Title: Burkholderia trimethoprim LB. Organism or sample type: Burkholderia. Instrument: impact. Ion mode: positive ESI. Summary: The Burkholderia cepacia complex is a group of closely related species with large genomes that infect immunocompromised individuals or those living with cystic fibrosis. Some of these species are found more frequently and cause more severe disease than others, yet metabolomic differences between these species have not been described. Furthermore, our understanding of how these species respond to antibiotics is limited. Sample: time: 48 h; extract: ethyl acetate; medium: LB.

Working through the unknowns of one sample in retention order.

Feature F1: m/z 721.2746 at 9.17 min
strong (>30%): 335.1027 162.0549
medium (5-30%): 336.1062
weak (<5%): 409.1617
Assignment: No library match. Ranked ion formulas (unconfirmed): C41H41N2O10+ 0.12.

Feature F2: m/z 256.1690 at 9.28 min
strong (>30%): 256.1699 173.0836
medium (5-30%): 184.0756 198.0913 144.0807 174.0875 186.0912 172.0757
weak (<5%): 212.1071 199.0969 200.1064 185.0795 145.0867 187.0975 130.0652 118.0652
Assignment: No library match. Ranked ion formulas (unconfirmed): C17H22NO+ 0.79. If right, neutral C17H21NO, [M+H]+. If C17H22NO+: fragments: 212.1071 C14H14NO+, 200.1064 C13H14NO+, 198.0913 C13H12NO+, 186.0912 C12H12NO+, 184.0756 C12H10NO+, 172.0757 C11H10NO+, 144.0807 C10H10N+, 130.0652 C9H8N+.

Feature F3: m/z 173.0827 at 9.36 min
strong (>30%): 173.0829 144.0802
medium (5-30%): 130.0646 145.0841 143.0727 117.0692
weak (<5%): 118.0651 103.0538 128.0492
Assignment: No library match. No confident formula. Low-mass fragments fit 144.0802 C10H10N+, 130.0646 C9H8N+, 117.0692 C9H9+. Often a marker: 130.0646 (indole methylene); isomers are possible.

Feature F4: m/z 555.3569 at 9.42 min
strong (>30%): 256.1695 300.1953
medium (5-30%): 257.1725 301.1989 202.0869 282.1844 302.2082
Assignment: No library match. Ranked ion formulas (unconfirmed): C28H51N4O5S+ 0.22.

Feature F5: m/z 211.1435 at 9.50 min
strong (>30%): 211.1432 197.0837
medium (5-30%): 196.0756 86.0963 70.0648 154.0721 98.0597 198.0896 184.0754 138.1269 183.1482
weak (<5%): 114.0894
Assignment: Ion formula probably C11H19N2O2+.

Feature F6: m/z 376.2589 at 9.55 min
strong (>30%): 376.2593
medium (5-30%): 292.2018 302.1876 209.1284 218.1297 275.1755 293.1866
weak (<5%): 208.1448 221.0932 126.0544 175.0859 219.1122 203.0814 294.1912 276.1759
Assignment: Tentatively CC(C)(C)C(=O)Nc1cc(NC(=O)C(C)(C)C)cc(NC(=O)C(C)(C)C)c1 (C21H33N3O3, [M+H]+).
Annotated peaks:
126.0544 = C6H8NO2+
175.0859 = C10H11N2O+
203.0814 = C11H11N2O2+
208.1448 = C11H18N3O+
209.1284 = C11H17N2O2+
219.1122 = C12H15N2O2+
275.1755 = C16H23N2O2+
292.2018 = C16H26N3O2+ (loss of C5H8O)
293.1866 = C16H25N2O3+ (loss of C5H9N)
376.2593 = precursor
Chance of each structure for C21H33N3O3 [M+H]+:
CC(C)(C)C(=O)Nc1cc(NC(=O)C(C)(C)C)cc(NC(=O)C(C)(C)C)c1 0.69
none of these 0.31

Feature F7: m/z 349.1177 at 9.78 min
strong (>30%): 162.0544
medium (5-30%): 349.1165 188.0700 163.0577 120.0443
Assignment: Tentatively CC(c1c(O)c2ccccc2[nH]c1=O)c1c(O)c2ccccc2[nH]c1=O (C20H16N2O4, [M+H]+).
Annotated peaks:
120.0443 = C7H6NO+
162.0544 = C9H8NO2+
188.0700 = C11H10NO2+
349.1165 = precursor
Chance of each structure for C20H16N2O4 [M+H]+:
CC(c1c(O)c2ccccc2[nH]c1=O)c1c(O)c2ccccc2[nH]c1=O 0.62
none of these 0.38

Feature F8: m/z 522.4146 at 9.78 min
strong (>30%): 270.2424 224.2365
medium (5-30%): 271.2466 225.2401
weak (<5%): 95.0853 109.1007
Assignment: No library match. Ranked ion formulas (unconfirmed): C31H56NO5+ 0.87. If C31H56NO5+: peaks explained: 270.2424 C16H32NO2+, 224.2365 C15H30N+, 95.0853 C7H11+.

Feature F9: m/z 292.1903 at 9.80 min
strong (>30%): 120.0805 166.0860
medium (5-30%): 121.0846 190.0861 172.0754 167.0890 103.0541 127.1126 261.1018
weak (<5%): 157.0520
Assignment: Likely Phe-C8:0, CCCCCCCC(=O)NC(Cc1ccccc1)C(=O)O (C17H25NO3, [M+H]+).
Annotated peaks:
103.0541 = C8H7+
120.0805 = C8H10N+ phenylalanine immonium
127.1126 = C8H15O+
166.0860 = C9H12NO2+
190.0861 = C11H12NO2+
Chance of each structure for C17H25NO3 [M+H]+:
Phe-C8:0, CCCCCCCC(=O)NC(Cc1ccccc1)C(=O)O 0.70
none of these 0.30

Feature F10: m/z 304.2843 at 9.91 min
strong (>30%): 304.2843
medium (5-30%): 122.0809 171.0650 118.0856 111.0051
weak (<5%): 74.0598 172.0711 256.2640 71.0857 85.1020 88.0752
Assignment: Tentatively N,N-bis(2-hydroxyethyl)tridecan-1-amine oxide, CCCCCCCCCCCCC[N+]([O-])(CCO)CCO or a related isomer (C17H37NO3, [M+H]+). Likely class: Organonitrogen compounds.
Annotated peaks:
71.0857 = C5H11+
74.0598 = C3H8NO+
85.1020 = C6H13+
88.0752 = C4H10NO+
118.0856 = C5H12NO2+
122.0809 = C4H12NO3+
256.2640 = C16H34NO+ (loss of CH4O2)
304.2843 = precursor
Chance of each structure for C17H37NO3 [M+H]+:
N,N-bis(2-hydroxyethyl)tridecan-1-amine oxide, CCCCCCCCCCCCC[N+]([O-])(CCO)CCO 0.54
none of these 0.46

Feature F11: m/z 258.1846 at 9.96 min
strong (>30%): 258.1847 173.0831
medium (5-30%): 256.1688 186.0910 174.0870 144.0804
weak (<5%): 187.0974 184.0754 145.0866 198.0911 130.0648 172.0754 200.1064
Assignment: Likely HMHQ, CCCCCCCc1[nH]c2ccccc2c(=O)c1C (C17H23NO, [M+H]+). Likely class: Quinolines and derivatives.
Annotated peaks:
130.0648 = C9H8N+
144.0804 = C10H10N+
173.0831 = C11H11NO+•
186.0910 = C12H12NO+ (loss of C5H12)
258.1847 = precursor
Chance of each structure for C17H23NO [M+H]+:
HMHQ, CCCCCCCc1[nH]c2ccccc2c(=O)c1C 0.82
none of these 0.18

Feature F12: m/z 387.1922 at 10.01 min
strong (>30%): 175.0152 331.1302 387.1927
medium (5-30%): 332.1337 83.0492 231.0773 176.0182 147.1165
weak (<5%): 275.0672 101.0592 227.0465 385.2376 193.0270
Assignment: Ion formula probably C21H27N2O5+.

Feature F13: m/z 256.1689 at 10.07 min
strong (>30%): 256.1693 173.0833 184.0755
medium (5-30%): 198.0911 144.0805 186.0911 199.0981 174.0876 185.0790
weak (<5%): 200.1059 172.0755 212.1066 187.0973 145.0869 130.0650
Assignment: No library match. Ranked ion formulas (unconfirmed): C17H22NO+ 0.87. If right, neutral C17H21NO, [M+H]+. If C17H22NO+: fragment formulas: 212.1066 C14H14NO+, 200.1059 C13H14NO+, 198.0911 C13H12NO+, 186.0911 C12H12NO+, 184.0755 C12H10NO+, 172.0755 C11H10NO+, 144.0805 C10H10N+, 130.0650 C9H8N+.

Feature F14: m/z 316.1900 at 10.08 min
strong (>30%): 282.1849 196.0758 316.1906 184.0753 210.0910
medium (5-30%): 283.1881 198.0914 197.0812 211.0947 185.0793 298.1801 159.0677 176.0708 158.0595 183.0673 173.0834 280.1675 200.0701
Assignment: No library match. Ranked ion formulas (unconfirmed): C19H26NO3+ 0.87. If right, neutral C19H25NO3, [M+H]+. If C19H26NO3+: fragments: 298.1801 C19H24NO2+, 200.0701 C12H10NO2+, 198.0914 C13H12NO+, 184.0753 C12H10NO+, 176.0708 C10H10NO2+, 158.0595 C10H8NO+.

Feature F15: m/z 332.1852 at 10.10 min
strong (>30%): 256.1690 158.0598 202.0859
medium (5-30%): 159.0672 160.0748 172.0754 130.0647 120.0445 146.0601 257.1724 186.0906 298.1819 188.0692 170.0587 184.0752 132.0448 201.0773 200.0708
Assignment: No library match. Ranked ion formulas (unconfirmed): C19H26NO4+ 0.84. If C19H26NO4+: assigned ions: 256.1690 C17H22NO+, 202.0859 C12H12NO2+, 200.0708 C12H10NO2+, 186.0906 C12H12NO+, 184.0752 C12H10NO+, 172.0754 C11H10NO+, 160.0748 C10H10NO+, 158.0598 C10H8NO+.

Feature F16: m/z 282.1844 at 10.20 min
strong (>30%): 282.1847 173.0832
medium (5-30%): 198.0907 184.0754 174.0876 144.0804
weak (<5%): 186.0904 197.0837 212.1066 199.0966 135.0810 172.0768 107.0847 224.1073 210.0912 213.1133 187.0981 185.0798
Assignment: C19H24NO+; most likely C19H23NO as [M+H]+. No structure assigned.
Annotated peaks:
107.0847 = C8H11+
135.0810 = C9H11O+
144.0804 = C10H10N+
173.0832 = C11H11NO+•
184.0754 = C12H10NO+ (loss of C7H14)
186.0904 = C12H12NO+ (loss of C7H12)
197.0837 = C13H11NO+•
198.0907 = C13H12NO+ (loss of C6H12)
210.0912 = C14H12NO+ (loss of C5H12)
212.1066 = C14H14NO+ (loss of C5H10)
224.1073 = C15H14NO+ (loss of C4H10)
282.1847 = precursor
Chance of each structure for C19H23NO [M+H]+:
3-methyl-2-[(1E,3E)-nona-1,3-dienyl]-1H-quinolin-4-one, CCCCCC=CC=Cc1[nH]c2ccccc2c(=O)c1C 0.13
2-[(2E)-3,7-dimethylocta-2,6-dienyl]-1H-quinolin-4-one, CC(C)=CCCC(C)=CCc1cc(=O)c2ccccc2[nH]1 0.06
CCC=CCCC1CCc2cc(=O)c3ccccc3n2C1 0.05
CCC=CCC=CCCc1cc(=O)c2ccccc2n1C (in silico) 0.03
none of these 0.73

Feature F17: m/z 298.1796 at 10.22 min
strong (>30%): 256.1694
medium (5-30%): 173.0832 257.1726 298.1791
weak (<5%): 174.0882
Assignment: C19H24NO2+; most likely C19H23NO2 as [M+H]+. No structure assigned.
Annotated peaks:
173.0832 = C11H11NO+•
256.1694 = C17H22NO+ (loss of C2H2O)
298.1791 = precursor
Chance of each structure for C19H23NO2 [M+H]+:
CCCCCC=Cc1nc2ccccc2c(OC(C)=O)c1C (in silico) 0.13
none of these 0.87

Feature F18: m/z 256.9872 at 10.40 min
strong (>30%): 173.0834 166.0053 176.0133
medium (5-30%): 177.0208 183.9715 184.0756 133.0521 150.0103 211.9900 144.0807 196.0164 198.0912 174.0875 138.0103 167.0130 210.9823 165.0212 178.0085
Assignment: C10H7Cl2N2O2+; most likely C10H6Cl2N2O2 as [M+H]+. No structure assigned.
Annotated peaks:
133.0521 = C8H7NO+•
138.0103 = C7H5ClN+
150.0103 = C8H5ClN+
165.0212 = C8H6ClN2+ (loss of C2HClO2)
166.0053 = C8H5ClNO+ (loss of C2H2ClNO)
167.0130 = C8H6ClNO+•
176.0133 = C9H5ClN2+•
177.0208 = C9H6ClN2+ (loss of CHClO2)
183.9715 = C8H4Cl2N+ (loss of C2H3NO2)
196.0164 = C9H7ClNO2+ (loss of CClN)
210.9823 = C9H5Cl2N2+ (loss of CH2O2)
211.9900 = C9H6Cl2N2+•

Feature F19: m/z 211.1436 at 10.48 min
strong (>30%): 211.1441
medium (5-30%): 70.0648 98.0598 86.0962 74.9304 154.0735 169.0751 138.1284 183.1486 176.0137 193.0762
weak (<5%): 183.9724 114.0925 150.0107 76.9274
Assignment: [M+H]+ of C11H18N2O2; probably Cyclo(proline-leucine), CC(C)CC1NC(=O)C2CCCN2C1=O or a near isomer.
Annotated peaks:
70.0648 = C4H8N+
86.0962 = C5H12N+
98.0598 = C5H8NO+
138.1284 = C9H16N+ (loss of C2H3NO2)
154.0735 = C7H10N2O2+•
183.1486 = C10H19N2O+ (loss of CO)
211.1441 = precursor
Chance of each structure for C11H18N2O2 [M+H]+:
Cyclo(proline-leucine), CC(C)CC1NC(=O)C2CCCN2C1=O 0.33
none of these 0.67

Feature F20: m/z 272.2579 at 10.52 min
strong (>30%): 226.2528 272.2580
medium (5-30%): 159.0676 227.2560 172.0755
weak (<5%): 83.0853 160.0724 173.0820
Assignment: C16H34NO2+; most likely C16H33NO2 as [M+H]+. No structure assigned. This scan alone may not settle the call.
Annotated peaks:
83.0853 = C6H11+
226.2528 = C15H32N+ (loss of CH2O2)
272.2580 = precursor
Chance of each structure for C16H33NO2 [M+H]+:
2-aminohexadecanoic acid, CCCCCCCCCCCCCCC(N)C(=O)O 0.40
none of these 0.60

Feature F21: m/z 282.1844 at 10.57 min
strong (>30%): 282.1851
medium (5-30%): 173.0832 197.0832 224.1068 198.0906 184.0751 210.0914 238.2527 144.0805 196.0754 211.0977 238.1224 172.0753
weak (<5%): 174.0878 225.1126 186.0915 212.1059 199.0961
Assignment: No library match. Ranked ion formulas (unconfirmed): C19H24NO+ 0.76. If right, neutral C19H23NO, [M+H]+. If C19H24NO+: fragments: 238.1224 C16H16NO+, 224.1068 C15H14NO+, 210.0914 C14H12NO+, 198.0906 C13H12NO+, 196.0754 C13H10NO+, 186.0915 C12H12NO+, 184.0751 C12H10NO+, 172.0753 C11H10NO+, 144.0805 C10H10N+.

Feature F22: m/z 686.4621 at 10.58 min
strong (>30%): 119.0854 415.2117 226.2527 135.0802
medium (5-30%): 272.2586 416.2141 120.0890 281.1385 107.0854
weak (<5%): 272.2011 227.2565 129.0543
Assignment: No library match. No confident formula. Low-mass fragments fit 119.0854 C9H11+, 107.0854 C8H11+.

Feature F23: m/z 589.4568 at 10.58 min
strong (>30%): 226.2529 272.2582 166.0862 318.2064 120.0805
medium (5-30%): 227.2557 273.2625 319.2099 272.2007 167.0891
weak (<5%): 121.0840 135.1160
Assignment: C35H61N2O5+; most likely C35H60N2O5 as [M+H]+. No structure assigned.
Annotated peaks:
120.0805 = C8H10N+
166.0862 = C9H12NO2+
226.2529 = C15H32N+
272.2007 = C18H26NO+
272.2582 = C16H34NO2+
318.2064 = C19H28NO3+

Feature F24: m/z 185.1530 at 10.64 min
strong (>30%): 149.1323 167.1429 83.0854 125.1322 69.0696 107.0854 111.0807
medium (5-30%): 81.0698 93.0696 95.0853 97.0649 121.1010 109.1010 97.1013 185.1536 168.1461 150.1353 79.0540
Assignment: [M+H]+ of C11H20O2; probably delta-Undecalactone, CCCCCCC1CCCC(=O)O1 or a near isomer.
Annotated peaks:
69.0696 = C5H9+
79.0540 = C6H7+
81.0698 = C6H9+
83.0854 = C6H11+
93.0696 = C7H9+ (loss of C4H12O2)
95.0853 = C7H11+ (loss of C4H10O2)
97.0649 = C6H9O+ (loss of C5H12O)
97.1013 = C7H13+ (loss of C4H8O2)
107.0854 = C8H11+ (loss of C3H10O2)
109.1010 = C8H13+ (loss of C3H8O2)
111.0807 = C7H11O+ (loss of C4H10O)
121.1010 = C9H13+ (loss of C2H8O2)
125.1322 = C9H17+ (loss of C2H4O2)
149.1323 = C11H17+ (loss of 2 H2O)
167.1429 = C11H19O+ (loss of H2O)
185.1536 = precursor
Chance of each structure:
delta-Undecalactone, CCCCCCC1CCCC(=O)O1 as [M+H]+ 0.24
3S-hydroxy-undecanoic acid, CCCCCCCCC(O)CC(=O)O as [M+H-H2O]+ 0.05
gamma-Undecalactone, CCCCCCCC1CCC(=O)O1 as [M+H]+ 0.05
CCCCCCC1(C)CCC(=O)O1 as [M+H]+ 0.04
none of these 0.62

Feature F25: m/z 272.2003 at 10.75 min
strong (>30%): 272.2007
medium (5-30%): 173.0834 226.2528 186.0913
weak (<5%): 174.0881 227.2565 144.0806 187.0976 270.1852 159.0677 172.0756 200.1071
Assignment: Tentatively 3-methyl-2-octyl-1H-quinolin-4-one, CCCCCCCCc1[nH]c2ccccc2c(=O)c1C or a related isomer (C18H25NO, [M+H]+).
Annotated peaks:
144.0806 = C10H10N+
173.0834 = C11H11NO+•
186.0913 = C12H12NO+ (loss of C6H14)
272.2007 = precursor
Chance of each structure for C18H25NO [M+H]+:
3-methyl-2-octyl-1H-quinolin-4-one, CCCCCCCCc1[nH]c2ccccc2c(=O)c1C 0.42
3-methyl-2-(3-methylheptyl)-1H-quinolin-4-one, CCCCC(C)CCc1[nH]c2ccccc2c(=O)c1C 0.06
2-methyl-3-octyl-1H-quinolin-4-one, CCCCCCCCc1c(C)[nH]c2ccccc2c1=O 0.04
1-methyl-2-octylquinolin-4-one, CCCCCCCCc1cc(=O)c2ccccc2n1C 0.04
none of these 0.44
